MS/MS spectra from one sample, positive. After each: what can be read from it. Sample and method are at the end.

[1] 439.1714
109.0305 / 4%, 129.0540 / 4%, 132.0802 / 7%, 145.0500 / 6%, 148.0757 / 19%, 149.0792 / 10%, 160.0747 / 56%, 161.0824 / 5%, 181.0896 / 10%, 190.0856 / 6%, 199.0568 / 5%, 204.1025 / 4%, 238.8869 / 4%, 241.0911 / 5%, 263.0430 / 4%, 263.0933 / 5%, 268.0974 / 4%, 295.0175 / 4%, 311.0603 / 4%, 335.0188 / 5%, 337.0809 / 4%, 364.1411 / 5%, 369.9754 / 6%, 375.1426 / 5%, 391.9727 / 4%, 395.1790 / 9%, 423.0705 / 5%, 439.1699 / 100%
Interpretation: Ion C20H27N2O9+, likely [M+H]+ of C20H26N2O9; structure open. This scan alone may not settle the call. Elutes at 1.4 min.
Peak assignments: 439.1699 precursor | 337.0809 C18H13N2O5+ | 241.0911 C8H17O8+ | 204.1025 C12H14NO2+ | 199.0568 C4H11N2O7+ | 190.0856 C11H12NO2+ | 160.0747 C10H10NO+ | 148.0757 C9H10NO+ | 145.0500 C6H9O4+ | 132.0802 C9H10N+ | 129.0540 C6H9O3+
Structure candidates for C20H26N2O9 [M+H]+, most likely first: CNCCc1c[nH]c2ccc(OC3OC(COC(=O)CC(=O)O)C(O)C(O)C3O)cc12 (in silico) (14%) | other (86%)

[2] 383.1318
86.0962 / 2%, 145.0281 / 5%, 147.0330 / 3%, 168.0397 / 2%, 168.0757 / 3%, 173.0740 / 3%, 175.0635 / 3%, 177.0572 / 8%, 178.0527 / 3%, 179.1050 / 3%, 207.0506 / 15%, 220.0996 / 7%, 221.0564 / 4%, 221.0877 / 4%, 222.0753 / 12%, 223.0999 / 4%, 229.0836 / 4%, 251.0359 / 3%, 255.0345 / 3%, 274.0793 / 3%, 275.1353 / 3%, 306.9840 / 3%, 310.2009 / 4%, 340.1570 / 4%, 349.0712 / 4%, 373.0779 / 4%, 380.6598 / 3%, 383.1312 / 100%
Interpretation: Small ions: 168.0397 C6H6N3O3+, 86.0962 C5H12N+. Possible markers: 86.0962 (leucine or isoleucine immonium). Elutes at 1.5 min.

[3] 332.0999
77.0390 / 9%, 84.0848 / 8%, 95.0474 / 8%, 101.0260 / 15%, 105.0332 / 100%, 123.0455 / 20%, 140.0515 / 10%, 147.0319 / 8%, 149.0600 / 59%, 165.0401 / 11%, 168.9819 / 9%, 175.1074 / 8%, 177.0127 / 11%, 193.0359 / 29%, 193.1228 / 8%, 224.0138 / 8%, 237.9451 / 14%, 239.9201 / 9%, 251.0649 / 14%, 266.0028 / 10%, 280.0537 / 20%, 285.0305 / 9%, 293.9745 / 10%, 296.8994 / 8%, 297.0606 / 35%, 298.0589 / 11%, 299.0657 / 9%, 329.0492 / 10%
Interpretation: Small ions: 77.0390 C6H5+. Elutes at 1.2 min.

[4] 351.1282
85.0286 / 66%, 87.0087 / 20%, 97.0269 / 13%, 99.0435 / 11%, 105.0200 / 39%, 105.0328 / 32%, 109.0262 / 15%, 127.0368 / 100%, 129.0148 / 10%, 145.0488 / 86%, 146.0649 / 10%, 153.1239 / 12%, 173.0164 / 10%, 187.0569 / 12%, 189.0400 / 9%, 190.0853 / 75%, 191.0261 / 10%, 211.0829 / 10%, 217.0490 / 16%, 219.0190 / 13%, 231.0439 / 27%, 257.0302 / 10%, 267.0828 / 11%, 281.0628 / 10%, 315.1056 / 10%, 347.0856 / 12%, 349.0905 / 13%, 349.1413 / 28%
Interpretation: The ion is C14H23O10+. Elutes at 1.4 min.

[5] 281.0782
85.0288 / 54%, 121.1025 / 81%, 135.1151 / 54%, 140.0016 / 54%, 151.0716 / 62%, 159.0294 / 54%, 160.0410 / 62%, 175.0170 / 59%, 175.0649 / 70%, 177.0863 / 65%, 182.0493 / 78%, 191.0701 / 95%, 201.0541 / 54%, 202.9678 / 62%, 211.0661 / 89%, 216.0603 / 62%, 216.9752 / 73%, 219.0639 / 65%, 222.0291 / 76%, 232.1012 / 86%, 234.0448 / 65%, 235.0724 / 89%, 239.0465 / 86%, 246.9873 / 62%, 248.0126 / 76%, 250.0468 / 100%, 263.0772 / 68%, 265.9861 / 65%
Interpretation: The ion is C15H14NaO4+. Another ion of the same compound would help confirm this. Elutes at 2.2 min.

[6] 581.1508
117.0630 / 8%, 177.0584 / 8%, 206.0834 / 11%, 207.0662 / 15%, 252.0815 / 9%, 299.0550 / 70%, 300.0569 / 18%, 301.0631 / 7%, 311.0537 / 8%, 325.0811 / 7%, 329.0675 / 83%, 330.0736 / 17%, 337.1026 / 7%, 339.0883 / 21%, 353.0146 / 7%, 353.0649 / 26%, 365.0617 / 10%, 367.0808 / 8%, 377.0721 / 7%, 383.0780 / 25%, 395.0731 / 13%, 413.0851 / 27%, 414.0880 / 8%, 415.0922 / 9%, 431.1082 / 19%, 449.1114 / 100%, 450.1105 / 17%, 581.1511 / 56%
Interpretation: The ion is C26H29O15+. This scan alone may not settle the call. Elutes at 2.0 min.

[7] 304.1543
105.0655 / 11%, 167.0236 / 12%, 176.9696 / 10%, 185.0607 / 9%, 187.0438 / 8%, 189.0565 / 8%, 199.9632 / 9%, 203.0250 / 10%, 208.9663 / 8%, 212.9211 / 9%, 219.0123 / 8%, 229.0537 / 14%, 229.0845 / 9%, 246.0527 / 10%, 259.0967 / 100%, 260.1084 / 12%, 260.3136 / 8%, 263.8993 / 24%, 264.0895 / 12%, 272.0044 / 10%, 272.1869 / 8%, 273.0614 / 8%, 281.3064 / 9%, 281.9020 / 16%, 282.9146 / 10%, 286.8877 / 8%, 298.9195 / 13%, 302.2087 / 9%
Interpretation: Ion formula probably C17H22NO4+. Elutes at 0.9 min.

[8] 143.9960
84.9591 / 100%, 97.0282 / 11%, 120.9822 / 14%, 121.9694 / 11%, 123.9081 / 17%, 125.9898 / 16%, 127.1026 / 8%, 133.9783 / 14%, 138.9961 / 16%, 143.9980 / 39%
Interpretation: Reads as inorganic or metal-containing ion. Elutes at 0.8 min.

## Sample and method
Organism or sample type: Citrus sinensis
Instrument: maXis 4G
Preparation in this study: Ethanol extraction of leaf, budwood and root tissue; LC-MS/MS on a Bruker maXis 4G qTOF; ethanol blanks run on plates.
Sample: genotype: rootstock Sour Orange; extract: ethanol; material: Budwood; setting: orchard grove; strain: Parson Brown scion; disease rating: 1; health: Non-Survivor
Project: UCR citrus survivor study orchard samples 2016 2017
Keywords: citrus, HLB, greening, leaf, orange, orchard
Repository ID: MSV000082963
